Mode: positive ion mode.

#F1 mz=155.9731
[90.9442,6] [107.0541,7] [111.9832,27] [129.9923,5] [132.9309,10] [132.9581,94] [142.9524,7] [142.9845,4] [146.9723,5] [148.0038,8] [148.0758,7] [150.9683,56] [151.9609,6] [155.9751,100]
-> Likely inorganic or metal-containing ion. Elutes at 1.4 min.

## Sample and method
MS platform: maXis
Run type: pooled QC
Data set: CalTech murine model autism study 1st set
